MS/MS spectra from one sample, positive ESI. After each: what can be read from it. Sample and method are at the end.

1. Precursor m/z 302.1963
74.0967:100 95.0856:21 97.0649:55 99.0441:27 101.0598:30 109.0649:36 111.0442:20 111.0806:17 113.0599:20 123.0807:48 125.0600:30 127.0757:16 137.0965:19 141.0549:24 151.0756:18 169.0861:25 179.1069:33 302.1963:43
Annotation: Ion formula C15H28NO5+; adduct and structure open. A better scan would help confirm this. Estimated probability 0.92. Retention time: 2.9 min.
Annotated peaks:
  m/z 95.0856 C7H11+
  m/z 97.0649 C6H9O+
  m/z 99.0441 C5H7O2+
  m/z 101.0598 C5H9O2+
  m/z 109.0649 C7H9O+
  m/z 111.0442 C6H7O2+
  m/z 111.0806 C7H11O+
  m/z 113.0599 C6H9O2+
  m/z 125.0600 C7H9O2+
  m/z 127.0757 C7H11O2+
  m/z 137.0965 C9H13O+
  m/z 141.0549 C7H9O3+
  m/z 151.0756 C9H11O2+
  m/z 169.0861 C9H13O3+
  m/z 302.1963 C15H28NO5+ (precursor)

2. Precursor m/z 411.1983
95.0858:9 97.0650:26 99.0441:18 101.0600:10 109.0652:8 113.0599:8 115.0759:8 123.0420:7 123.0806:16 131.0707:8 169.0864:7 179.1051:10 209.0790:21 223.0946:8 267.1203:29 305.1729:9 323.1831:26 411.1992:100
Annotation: By mass alone: 131.0707 C6H11O3+, 115.0759 C6H11O2+, 113.0599 C6H9O2+, 109.0652 C7H9O+, 101.0600 C5H9O2+, 97.0650 C6H9O+, 95.0858 C7H11+. Retention time: 2.8 min.

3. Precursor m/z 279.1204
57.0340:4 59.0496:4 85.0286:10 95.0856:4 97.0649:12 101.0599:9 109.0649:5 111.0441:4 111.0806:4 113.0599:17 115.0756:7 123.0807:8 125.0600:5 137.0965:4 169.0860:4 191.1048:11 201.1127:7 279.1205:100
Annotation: Tentative composition C13H20NaO5+. Estimated probability 0.58. Retention time: 2.9 min.
Annotated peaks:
  m/z 57.0340 C3H5O+
  m/z 59.0496 C3H7O+
  m/z 85.0286 C4H5O2+
  m/z 95.0856 C7H11+
  m/z 97.0649 C6H9O+
  m/z 101.0599 C5H9O2+
  m/z 109.0649 C7H9O+
  m/z 111.0441 C6H7O2+
  m/z 111.0806 C7H11O+
  m/z 113.0599 C6H9O2+
  m/z 115.0756 C6H11O2+
  m/z 125.0600 C7H9O2+
  m/z 137.0965 C9H13O+
  m/z 169.0860 C9H13O3+
  m/z 191.1048 C10H16NaO2+ (loss of C3H4O3)
  m/z 201.1127 C10H17O4+ (loss of C3H3NaO)
  m/z 279.1205 C13H20NaO5+ (precursor)

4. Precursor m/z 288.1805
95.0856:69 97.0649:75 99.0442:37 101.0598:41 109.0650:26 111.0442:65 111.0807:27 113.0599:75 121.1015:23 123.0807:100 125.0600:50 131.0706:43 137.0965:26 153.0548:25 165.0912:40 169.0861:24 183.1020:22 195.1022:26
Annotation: Ion C14H26NO5+, likely [M+NH4]+ of C14H22O5; structure open. Estimated probability 0.78. Retention time: 2.9 min.
Annotated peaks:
  m/z 95.0856 C7H11+
  m/z 97.0649 C6H9O+
  m/z 99.0442 C5H7O2+
  m/z 101.0598 C5H9O2+
  m/z 109.0650 C7H9O+
  m/z 111.0442 C6H7O2+
  m/z 111.0807 C7H11O+
  m/z 113.0599 C6H9O2+
  m/z 125.0600 C7H9O2+
  m/z 131.0706 C6H11O3+
  m/z 137.0965 C9H13O+
  m/z 153.0548 C8H9O3+
  m/z 169.0861 C9H13O3+
  m/z 183.1020 C10H15O3+
  m/z 195.1022 C11H15O3+ (loss of C3H11NO2)

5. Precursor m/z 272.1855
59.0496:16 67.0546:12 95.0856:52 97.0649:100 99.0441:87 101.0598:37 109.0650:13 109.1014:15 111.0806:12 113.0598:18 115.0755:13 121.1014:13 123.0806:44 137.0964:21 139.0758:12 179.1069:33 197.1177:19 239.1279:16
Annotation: Ion C14H26NO4+, likely [M+NH4]+ of C14H22O4; structure open. Estimated probability 0.81. Retention time: 3.1 min.
Annotated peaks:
  m/z 59.0496 C3H7O+
  m/z 67.0546 C5H7+
  m/z 95.0856 C7H11+
  m/z 97.0649 C6H9O+
  m/z 99.0441 C5H7O2+
  m/z 101.0598 C5H9O2+
  m/z 109.0650 C7H9O+
  m/z 109.1014 C8H13+
  m/z 111.0806 C7H11O+
  m/z 113.0598 C6H9O2+
  m/z 115.0755 C6H11O2+
  m/z 137.0964 C9H13O+
  m/z 139.0758 C8H11O2+
  m/z 179.1069 C11H15O2+ (loss of C3H11NO2)
  m/z 197.1177 C11H17O3+ (loss of C3H9NO)

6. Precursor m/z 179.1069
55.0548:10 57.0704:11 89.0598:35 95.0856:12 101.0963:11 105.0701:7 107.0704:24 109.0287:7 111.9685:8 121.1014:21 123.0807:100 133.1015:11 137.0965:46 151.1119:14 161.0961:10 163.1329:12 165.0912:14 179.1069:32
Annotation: Ion C11H15O2+, likely [M+H]+ of C11H14O2; structure open. Estimated probability 0.74. Retention time: 2.9 min.
Annotated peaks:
  m/z 55.0548 C4H7+
  m/z 57.0704 C4H9+
  m/z 95.0856 C7H11+ (loss of C4H4O2)
  m/z 105.0701 C8H9+ (loss of C3H6O2)
  m/z 109.0287 C6H5O2+ (loss of C5H10)
  m/z 133.1015 C10H13+ (loss of CH2O2)
  m/z 137.0965 C9H13O+ (loss of C2H2O)
  m/z 151.1119 C10H15O+ (loss of CO)
  m/z 161.0961 C11H13O+ (loss of H2O)
  m/z 165.0912 C10H13O2+ (loss of CH2)
  m/z 179.1069 C11H15O2+ (precursor)

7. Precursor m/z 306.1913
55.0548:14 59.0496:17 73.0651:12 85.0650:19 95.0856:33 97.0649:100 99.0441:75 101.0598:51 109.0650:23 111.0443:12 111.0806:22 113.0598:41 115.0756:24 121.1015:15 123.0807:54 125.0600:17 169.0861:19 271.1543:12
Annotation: Ion C14H28NO6+, likely [M+NH4]+ of C14H24O6; structure open. Estimated probability 0.82. Retention time: 2.9 min.
Annotated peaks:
  m/z 55.0548 C4H7+
  m/z 59.0496 C3H7O+
  m/z 73.0651 C4H9O+
  m/z 85.0650 C5H9O+
  m/z 95.0856 C7H11+
  m/z 97.0649 C6H9O+
  m/z 99.0441 C5H7O2+
  m/z 101.0598 C5H9O2+
  m/z 109.0650 C7H9O+
  m/z 111.0443 C6H7O2+
  m/z 111.0806 C7H11O+
  m/z 113.0598 C6H9O2+
  m/z 115.0756 C6H11O2+
  m/z 125.0600 C7H9O2+
  m/z 271.1543 C14H23O5+ (loss of H2O + NH3)

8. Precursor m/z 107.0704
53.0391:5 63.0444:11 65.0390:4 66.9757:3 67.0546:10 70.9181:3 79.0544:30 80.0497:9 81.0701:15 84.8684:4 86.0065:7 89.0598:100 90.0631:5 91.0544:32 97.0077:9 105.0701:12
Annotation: Ion C4H11O3+, likely [M+H]+ of C4H10O3; structure open. Class: Organooxygen compounds. A better scan would help confirm this. Estimated probability 0.90. Retention time: 2.8 min.
Structure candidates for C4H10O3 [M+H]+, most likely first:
  Diethylene glycol, OCCOCCO, p=36%
  none of these, p=64%
Annotated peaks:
  m/z 53.0391 C4H5+ (loss of 3 H2O)
  m/z 63.0444 C2H7O2+ (loss of C2H4O)
  m/z 89.0598 C4H9O2+ (loss of H2O)

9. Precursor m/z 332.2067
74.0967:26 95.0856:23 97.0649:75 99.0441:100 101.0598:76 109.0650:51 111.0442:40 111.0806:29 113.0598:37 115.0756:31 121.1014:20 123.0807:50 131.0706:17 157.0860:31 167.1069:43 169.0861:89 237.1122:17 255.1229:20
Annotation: Tentative composition C16H30NO6+. A better scan would help confirm this. Estimated probability 0.88. Retention time: 3.1 min.
Annotated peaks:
  m/z 95.0856 C7H11+
  m/z 97.0649 C6H9O+
  m/z 99.0441 C5H7O2+
  m/z 101.0598 C5H9O2+
  m/z 109.0650 C7H9O+
  m/z 111.0442 C6H7O2+
  m/z 111.0806 C7H11O+
  m/z 113.0598 C6H9O2+
  m/z 115.0756 C6H11O2+
  m/z 131.0706 C6H11O3+
  m/z 157.0860 C8H13O3+
  m/z 167.1069 C10H15O2+
  m/z 169.0861 C9H13O3+
  m/z 237.1122 C13H17O4+ (loss of C3H13NO2)
  m/z 255.1229 C13H19O5+ (loss of C3H11NO)

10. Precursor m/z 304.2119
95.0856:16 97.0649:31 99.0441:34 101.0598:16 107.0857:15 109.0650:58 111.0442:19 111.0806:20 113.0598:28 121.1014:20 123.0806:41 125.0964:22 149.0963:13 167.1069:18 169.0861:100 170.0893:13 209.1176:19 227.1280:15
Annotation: Ion C15H30NO5+, likely [M+NH4]+ of C15H26O5; structure open. A better scan would help confirm this. Estimated probability 0.73. Retention time: 3.1 min.
Annotated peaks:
  m/z 95.0856 C7H11+
  m/z 97.0649 C6H9O+
  m/z 99.0441 C5H7O2+
  m/z 101.0598 C5H9O2+
  m/z 107.0857 C8H11+
  m/z 109.0650 C7H9O+
  m/z 111.0442 C6H7O2+
  m/z 111.0806 C7H11O+
  m/z 113.0598 C6H9O2+
  m/z 125.0964 C8H13O+
  m/z 149.0963 C10H13O+
  m/z 167.1069 C10H15O2+
  m/z 209.1176 C12H17O3+ (loss of C3H13NO2)
  m/z 227.1280 C12H19O4+ (loss of C3H11NO)

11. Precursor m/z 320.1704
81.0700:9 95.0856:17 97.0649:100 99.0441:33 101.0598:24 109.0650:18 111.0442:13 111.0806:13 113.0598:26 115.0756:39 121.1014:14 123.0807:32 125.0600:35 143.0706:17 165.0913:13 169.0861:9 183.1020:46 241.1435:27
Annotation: Ion C14H26NO7+, likely [M+NH4]+ of C14H22O7; structure open. Estimated probability 0.90. Retention time: 3.1 min.
Annotated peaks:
  m/z 81.0700 C6H9+
  m/z 95.0856 C7H11+
  m/z 97.0649 C6H9O+
  m/z 99.0441 C5H7O2+
  m/z 101.0598 C5H9O2+
  m/z 109.0650 C7H9O+
  m/z 111.0442 C6H7O2+
  m/z 111.0806 C7H11O+
  m/z 113.0598 C6H9O2+
  m/z 115.0756 C6H11O2+
  m/z 125.0600 C7H9O2+
  m/z 143.0706 C7H11O3+
  m/z 165.0913 C10H13O2+
  m/z 169.0861 C9H13O3+
  m/z 183.1020 C10H15O3+
  m/z 241.1435 C13H21O4+ (loss of CH5NO3)

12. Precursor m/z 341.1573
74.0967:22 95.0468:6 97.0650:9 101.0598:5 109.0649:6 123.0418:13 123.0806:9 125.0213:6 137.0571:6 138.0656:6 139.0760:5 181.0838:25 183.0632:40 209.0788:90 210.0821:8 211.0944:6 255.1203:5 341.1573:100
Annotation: Ion C15H26NaO7+, likely [M+Na]+ of C15H26O7; structure open. Estimated probability 0.80. Retention time: 2.9 min.
Annotated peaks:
  m/z 95.0468 C4H8NaO+
  m/z 97.0650 C6H9O+
  m/z 101.0598 C5H9O2+
  m/z 109.0649 C7H9O+
  m/z 123.0418 C5H8NaO2+
  m/z 125.0213 C4H6NaO3+
  m/z 137.0571 C6H10NaO2+
  m/z 139.0760 C8H11O2+
  m/z 181.0838 C8H14NaO3+
  m/z 183.0632 C7H12NaO4+
  m/z 209.0788 C9H14NaO4+
  m/z 211.0944 C9H16NaO4+
  m/z 255.1203 C11H20NaO5+ (loss of C4H6O2)
  m/z 341.1573 C15H26NaO7+ (precursor)

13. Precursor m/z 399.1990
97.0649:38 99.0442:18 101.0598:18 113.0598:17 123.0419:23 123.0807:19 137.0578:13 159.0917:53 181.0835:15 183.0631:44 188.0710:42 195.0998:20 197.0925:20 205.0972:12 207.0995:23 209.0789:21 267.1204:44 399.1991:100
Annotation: Ion C18H32NaO8+, likely [M+Na]+ of C18H32O8; structure open. Estimated probability 0.93. Retention time: 3.0 min.
Annotated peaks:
  m/z 97.0649 C6H9O+
  m/z 99.0442 C5H7O2+
  m/z 101.0598 C5H9O2+
  m/z 113.0598 C6H9O2+
  m/z 123.0419 C5H8NaO2+
  m/z 137.0578 C6H10NaO2+
  m/z 181.0835 C8H14NaO3+
  m/z 183.0631 C7H12NaO4+
  m/z 195.0998 C9H16NaO3+
  m/z 207.0995 C10H16NaO3+
  m/z 209.0789 C9H14NaO4+
  m/z 267.1204 C12H20NaO5+
  m/z 399.1991 C18H32NaO8+ (precursor)

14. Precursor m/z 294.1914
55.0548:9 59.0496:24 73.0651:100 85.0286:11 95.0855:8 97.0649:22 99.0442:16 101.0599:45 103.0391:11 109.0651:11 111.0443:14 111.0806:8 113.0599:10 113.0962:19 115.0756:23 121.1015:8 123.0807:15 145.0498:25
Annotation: Ion C13H28NO6+, likely [M+NH4]+ of C13H24O6; structure open. Estimated probability 0.83. Retention time: 2.7 min.
Annotated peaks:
  m/z 55.0548 C4H7+
  m/z 59.0496 C3H7O+
  m/z 73.0651 C4H9O+
  m/z 85.0286 C4H5O2+
  m/z 95.0855 C7H11+
  m/z 97.0649 C6H9O+
  m/z 99.0442 C5H7O2+
  m/z 101.0599 C5H9O2+
  m/z 103.0391 C4H7O3+
  m/z 109.0651 C7H9O+
  m/z 111.0443 C6H7O2+
  m/z 111.0806 C7H11O+
  m/z 113.0599 C6H9O2+
  m/z 113.0962 C7H13O+
  m/z 115.0756 C6H11O2+
  m/z 145.0498 C6H9O4+

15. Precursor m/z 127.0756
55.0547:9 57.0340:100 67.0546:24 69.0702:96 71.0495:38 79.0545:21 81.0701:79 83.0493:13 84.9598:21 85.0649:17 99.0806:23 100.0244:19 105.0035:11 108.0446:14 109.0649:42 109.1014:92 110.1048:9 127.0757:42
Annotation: Ion C7H11O2+, likely [M+H]+ of C7H10O2; structure open. Estimated probability 0.88. Retention time: 3.0 min.
Annotated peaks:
  m/z 55.0547 C4H7+ (loss of C3H4O2)
  m/z 57.0340 C3H5O+ (loss of C4H6O)
  m/z 67.0546 C5H7+ (loss of C2H4O2)
  m/z 69.0702 C5H9+ (loss of C2H2O2)
  m/z 71.0495 C4H7O+ (loss of C3H4O)
  m/z 79.0545 C6H7+ (loss of CH4O2)
  m/z 81.0701 C6H9+ (loss of CH2O2)
  m/z 83.0493 C5H7O+ (loss of C2H4O)
  m/z 85.0649 C5H9O+ (loss of C2H2O)
  m/z 99.0806 C6H11O+ (loss of CO)
  m/z 109.0649 C7H9O+ (loss of H2O)
  m/z 127.0757 C7H11O2+ (precursor)

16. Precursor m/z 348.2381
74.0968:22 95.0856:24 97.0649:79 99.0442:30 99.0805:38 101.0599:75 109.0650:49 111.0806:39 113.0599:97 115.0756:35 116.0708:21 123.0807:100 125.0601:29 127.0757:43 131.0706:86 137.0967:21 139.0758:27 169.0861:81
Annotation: Tentative composition C17H34NO6+. Estimated probability 0.80. Retention time: 2.7 min.
Annotated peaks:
  m/z 95.0856 C7H11+
  m/z 97.0649 C6H9O+
  m/z 99.0442 C5H7O2+
  m/z 99.0805 C6H11O+
  m/z 101.0599 C5H9O2+
  m/z 109.0650 C7H9O+
  m/z 111.0806 C7H11O+
  m/z 113.0599 C6H9O2+
  m/z 115.0756 C6H11O2+
  m/z 125.0601 C7H9O2+
  m/z 127.0757 C7H11O2+
  m/z 131.0706 C6H11O3+
  m/z 137.0967 C9H13O+
  m/z 139.0758 C8H11O2+
  m/z 169.0861 C9H13O3+

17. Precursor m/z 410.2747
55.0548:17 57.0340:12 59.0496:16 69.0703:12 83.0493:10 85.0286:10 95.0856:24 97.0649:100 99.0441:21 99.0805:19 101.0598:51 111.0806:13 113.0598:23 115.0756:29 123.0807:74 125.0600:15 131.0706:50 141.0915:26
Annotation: Ion C19H40NO8+, likely [M+NH4]+ of C19H36O8; structure open. Estimated probability 0.82. Retention time: 2.7 min.
Annotated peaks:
  m/z 55.0548 C4H7+
  m/z 57.0340 C3H5O+
  m/z 59.0496 C3H7O+
  m/z 69.0703 C5H9+
  m/z 83.0493 C5H7O+
  m/z 85.0286 C4H5O2+
  m/z 95.0856 C7H11+
  m/z 97.0649 C6H9O+
  m/z 99.0441 C5H7O2+
  m/z 99.0805 C6H11O+
  m/z 101.0598 C5H9O2+
  m/z 111.0806 C7H11O+
  m/z 113.0598 C6H9O2+
  m/z 115.0756 C6H11O2+
  m/z 125.0600 C7H9O2+
  m/z 131.0706 C6H11O3+
  m/z 141.0915 C8H13O2+

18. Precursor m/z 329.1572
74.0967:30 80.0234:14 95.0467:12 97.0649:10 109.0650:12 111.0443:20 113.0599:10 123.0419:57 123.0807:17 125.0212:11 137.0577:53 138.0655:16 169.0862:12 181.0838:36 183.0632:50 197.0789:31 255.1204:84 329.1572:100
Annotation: Ion C14H26NaO7+, likely [M+Na]+ of C14H26O7; structure open. Estimated probability 0.80. Retention time: 2.9 min.
Annotated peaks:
  m/z 95.0467 C4H8NaO+
  m/z 97.0649 C6H9O+
  m/z 109.0650 C7H9O+
  m/z 111.0443 C6H7O2+
  m/z 113.0599 C6H9O2+
  m/z 123.0419 C5H8NaO2+
  m/z 125.0212 C4H6NaO3+
  m/z 137.0577 C6H10NaO2+
  m/z 169.0862 C9H13O3+
  m/z 181.0838 C8H14NaO3+
  m/z 183.0632 C7H12NaO4+
  m/z 197.0789 C8H14NaO4+
  m/z 255.1204 C11H20NaO5+ (loss of C3H6O2)
  m/z 329.1572 C14H26NaO7+ (precursor)

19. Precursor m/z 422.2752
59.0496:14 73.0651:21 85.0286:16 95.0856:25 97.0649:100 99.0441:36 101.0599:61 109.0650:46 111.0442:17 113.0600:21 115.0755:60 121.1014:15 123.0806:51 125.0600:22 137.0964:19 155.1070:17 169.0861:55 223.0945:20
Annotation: Ion C20H40NO8+, likely [M+NH4]+ of C20H36O8; structure open. Estimated probability 0.76. Retention time: 2.8 min.
Annotated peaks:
  m/z 59.0496 C3H7O+
  m/z 73.0651 C4H9O+
  m/z 85.0286 C4H5O2+
  m/z 95.0856 C7H11+
  m/z 97.0649 C6H9O+
  m/z 99.0441 C5H7O2+
  m/z 101.0599 C5H9O2+
  m/z 109.0650 C7H9O+
  m/z 111.0442 C6H7O2+
  m/z 113.0600 C6H9O2+
  m/z 115.0755 C6H11O2+
  m/z 125.0600 C7H9O2+
  m/z 137.0964 C9H13O+
  m/z 155.1070 C9H15O2+
  m/z 169.0861 C9H13O3+

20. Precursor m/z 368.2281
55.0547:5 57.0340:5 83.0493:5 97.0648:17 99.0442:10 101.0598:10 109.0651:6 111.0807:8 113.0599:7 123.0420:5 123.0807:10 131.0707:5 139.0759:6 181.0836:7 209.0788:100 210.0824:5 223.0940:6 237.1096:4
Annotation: Ion C16H34NO8+, likely [M+NH4]+ of C16H30O8; structure open. Some main peaks are unassigned, so the spectrum may be mixed. Retention time: 2.8 min.

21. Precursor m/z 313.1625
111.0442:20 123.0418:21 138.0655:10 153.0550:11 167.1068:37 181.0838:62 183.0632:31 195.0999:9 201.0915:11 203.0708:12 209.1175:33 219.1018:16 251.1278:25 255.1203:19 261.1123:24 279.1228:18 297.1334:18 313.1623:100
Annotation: By mass alone: 111.0442 C6H7O2+. Retention time: 2.8 min.

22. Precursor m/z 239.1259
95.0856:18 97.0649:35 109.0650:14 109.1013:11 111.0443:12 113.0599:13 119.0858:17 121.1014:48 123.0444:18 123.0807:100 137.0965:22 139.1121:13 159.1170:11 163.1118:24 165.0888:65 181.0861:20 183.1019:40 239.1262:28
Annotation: Ion C11H20NaO4+, likely [M+Na]+ of C11H20O4; structure open. A better scan would help confirm this. Estimated probability 0.81. Retention time: 3.1 min.
Annotated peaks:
  m/z 95.0856 C7H11+
  m/z 97.0649 C6H9O+
  m/z 109.0650 C7H9O+
  m/z 109.1013 C8H13+
  m/z 111.0443 C6H7O2+
  m/z 113.0599 C6H9O2+
  m/z 119.0858 C9H11+
  m/z 123.0444 C7H7O2+
  m/z 137.0965 C9H13O+
  m/z 139.1121 C9H15O+
  m/z 163.1118 C11H15O+ (loss of H5NaO3)
  m/z 165.0888 C8H14NaO2+ (loss of C3H6O2)
  m/z 183.1019 C10H15O3+ (loss of CH5NaO)
  m/z 239.1262 C11H20NaO4+ (precursor)

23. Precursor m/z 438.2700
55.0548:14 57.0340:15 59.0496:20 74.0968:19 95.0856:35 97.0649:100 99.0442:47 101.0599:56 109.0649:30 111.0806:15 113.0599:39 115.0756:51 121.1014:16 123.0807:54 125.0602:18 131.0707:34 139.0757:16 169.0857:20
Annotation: Ion C20H40NO9+, likely [M+NH4]+ of C20H36O9; structure open. Estimated probability 0.80. Retention time: 3.0 min.
Annotated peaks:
  m/z 55.0548 C4H7+
  m/z 57.0340 C3H5O+
  m/z 59.0496 C3H7O+
  m/z 95.0856 C7H11+
  m/z 97.0649 C6H9O+
  m/z 99.0442 C5H7O2+
  m/z 101.0599 C5H9O2+
  m/z 109.0649 C7H9O+
  m/z 111.0806 C7H11O+
  m/z 113.0599 C6H9O2+
  m/z 115.0756 C6H11O2+
  m/z 125.0602 C7H9O2+
  m/z 131.0707 C6H11O3+
  m/z 139.0757 C8H11O2+
  m/z 169.0857 C9H13O3+

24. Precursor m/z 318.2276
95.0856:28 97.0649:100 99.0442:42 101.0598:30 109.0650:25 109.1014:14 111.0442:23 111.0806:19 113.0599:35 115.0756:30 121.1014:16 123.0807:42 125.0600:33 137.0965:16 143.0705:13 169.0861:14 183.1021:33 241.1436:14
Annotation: Ion C16H32NO5+, likely [M+NH4]+ of C16H28O5; structure open. Estimated probability 0.86. Retention time: 3.1 min.
Annotated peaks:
  m/z 95.0856 C7H11+
  m/z 97.0649 C6H9O+
  m/z 99.0442 C5H7O2+
  m/z 101.0598 C5H9O2+
  m/z 109.0650 C7H9O+
  m/z 109.1014 C8H13+
  m/z 111.0442 C6H7O2+
  m/z 111.0806 C7H11O+
  m/z 113.0599 C6H9O2+
  m/z 115.0756 C6H11O2+
  m/z 125.0600 C7H9O2+
  m/z 137.0965 C9H13O+
  m/z 143.0705 C7H11O3+
  m/z 169.0861 C9H13O3+
  m/z 241.1436 C13H21O4+ (loss of C3H11NO)

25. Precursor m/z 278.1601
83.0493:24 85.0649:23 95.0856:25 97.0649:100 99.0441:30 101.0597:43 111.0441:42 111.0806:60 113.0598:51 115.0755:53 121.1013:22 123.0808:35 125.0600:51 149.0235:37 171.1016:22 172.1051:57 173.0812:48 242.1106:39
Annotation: Ion C12H24NO6+, likely [M+NH4]+ of C12H20O6; structure open. Estimated probability 0.84. Retention time: 3.0 min.
Annotated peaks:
  m/z 83.0493 C5H7O+
  m/z 85.0649 C5H9O+
  m/z 95.0856 C7H11+
  m/z 97.0649 C6H9O+
  m/z 99.0441 C5H7O2+
  m/z 101.0597 C5H9O2+
  m/z 111.0441 C6H7O2+
  m/z 111.0806 C7H11O+
  m/z 113.0598 C6H9O2+
  m/z 115.0755 C6H11O2+
  m/z 125.0600 C7H9O2+
  m/z 149.0235 C8H5O3+
  m/z 171.1016 C9H15O3+
  m/z 173.0812 C8H13O4+

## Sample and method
Sample origin: Mus musculus
Acquired on: Q Exactive
Material: feces
Treatment: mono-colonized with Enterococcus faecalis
Study: Mono-Colonized GF Reporter Mice
MassIVE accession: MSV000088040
